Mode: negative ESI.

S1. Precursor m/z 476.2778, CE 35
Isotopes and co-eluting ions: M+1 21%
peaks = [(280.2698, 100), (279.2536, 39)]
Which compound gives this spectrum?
The ion is C23H43NO7P-. This scan alone may not settle the call. RT 4695 s.

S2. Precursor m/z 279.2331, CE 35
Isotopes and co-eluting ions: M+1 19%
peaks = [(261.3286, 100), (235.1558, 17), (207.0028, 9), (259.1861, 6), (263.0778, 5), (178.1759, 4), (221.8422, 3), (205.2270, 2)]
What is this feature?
Ion formula probably C18H31O2-. Some main peaks are unassigned, so the spectrum may be mixed. RT 4695 s.

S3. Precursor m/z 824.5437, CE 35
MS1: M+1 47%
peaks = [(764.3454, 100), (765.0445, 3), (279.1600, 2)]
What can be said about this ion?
Ion formula probably C45H79NO10P-. Some main peaks are unassigned, so the spectrum may be mixed. RT 4665 s.

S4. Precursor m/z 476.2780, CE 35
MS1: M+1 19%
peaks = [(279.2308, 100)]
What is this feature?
The ion is C23H43NO7P-. This scan alone may not settle the call. RT 4687 s.

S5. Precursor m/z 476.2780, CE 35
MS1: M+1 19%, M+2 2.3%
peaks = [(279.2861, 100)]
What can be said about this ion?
Ion formula probably C23H43NO7P-. This scan alone may not settle the call. Some main peaks are unassigned, so the spectrum may be mixed. RT 4690 s.

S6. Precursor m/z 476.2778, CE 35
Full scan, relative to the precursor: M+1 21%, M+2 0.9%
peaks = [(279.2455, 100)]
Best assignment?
Ion C23H43NO7P-, likely [M-H]- of C23H44NO7P; structure open. Likely class: Glycerophospholipids. This scan alone may not settle the call. RT 4692 s.

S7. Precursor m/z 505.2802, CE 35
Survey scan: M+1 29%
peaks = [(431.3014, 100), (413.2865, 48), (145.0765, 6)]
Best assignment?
Ion formula probably C28H41O8-. This scan alone may not settle the call. Some main peaks are unassigned, so the spectrum may be mixed. RT 4661 s.

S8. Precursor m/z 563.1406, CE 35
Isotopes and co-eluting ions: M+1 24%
peaks = [(269.0298, 100, "C11H9O8-"), (431.2239, 23), (502.3445, 7), (443.1553, 4), (311.0817, 4), (413.1231, 3), (503.2999, 2)]
What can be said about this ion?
Ion formula probably C26H27O14-. RT 4683 s.

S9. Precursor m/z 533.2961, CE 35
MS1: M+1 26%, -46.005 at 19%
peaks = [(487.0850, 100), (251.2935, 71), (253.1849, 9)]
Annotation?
Ion formula probably C26H45O11-. Another ion of the same compound would help confirm this. Some main peaks are unassigned, so the spectrum may be mixed. RT 4676 s.

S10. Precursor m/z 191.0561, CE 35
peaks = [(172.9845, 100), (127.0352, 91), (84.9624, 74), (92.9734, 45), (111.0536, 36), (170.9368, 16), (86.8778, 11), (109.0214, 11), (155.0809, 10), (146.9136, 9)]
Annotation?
Ion formula probably C7H11O6-. Some main peaks are unassigned, so the spectrum may be mixed. RT 4660 s.

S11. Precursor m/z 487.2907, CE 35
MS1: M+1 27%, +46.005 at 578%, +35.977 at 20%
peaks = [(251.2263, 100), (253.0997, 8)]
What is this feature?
Ion formula probably C25H43O9-. This scan alone may not settle the call. Some main peaks are unassigned, so the spectrum may be mixed. RT 4679 s.

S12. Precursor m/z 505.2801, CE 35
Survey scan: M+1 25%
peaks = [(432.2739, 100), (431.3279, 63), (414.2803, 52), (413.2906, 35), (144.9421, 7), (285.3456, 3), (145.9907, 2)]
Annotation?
Ion formula probably C28H41O8-. This scan alone may not settle the call. RT 4637 s.

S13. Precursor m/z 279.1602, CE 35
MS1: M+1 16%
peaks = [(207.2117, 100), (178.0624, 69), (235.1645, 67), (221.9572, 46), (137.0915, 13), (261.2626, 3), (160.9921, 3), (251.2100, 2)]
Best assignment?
Ion formula probably C16H23O4-. Some main peaks are unassigned, so the spectrum may be mixed. RT 4662 s.

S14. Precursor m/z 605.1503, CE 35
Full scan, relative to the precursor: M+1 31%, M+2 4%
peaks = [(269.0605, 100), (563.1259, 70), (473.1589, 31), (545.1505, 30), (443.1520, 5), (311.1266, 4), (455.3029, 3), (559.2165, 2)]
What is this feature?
Ion formula probably C28H29O15-. This scan alone may not settle the call. RT 4658 s.

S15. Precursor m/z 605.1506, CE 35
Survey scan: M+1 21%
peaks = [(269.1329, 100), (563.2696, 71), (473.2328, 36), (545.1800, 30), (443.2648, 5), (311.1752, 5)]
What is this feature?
Ion formula probably C28H29O15-. This scan alone may not settle the call. Some main peaks are unassigned, so the spectrum may be mixed. RT 4696 s.

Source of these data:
Listed for the study as a whole: Petroselinum crispum, blank sample
MS platform: LTQ-FT (Thermo Fisher Scientific)
This injection: treatment: greenhouse grown; cultivar: Paramount; organism: Petroselinum crispum
Dataset: LC-MS analysis of parsley
Repository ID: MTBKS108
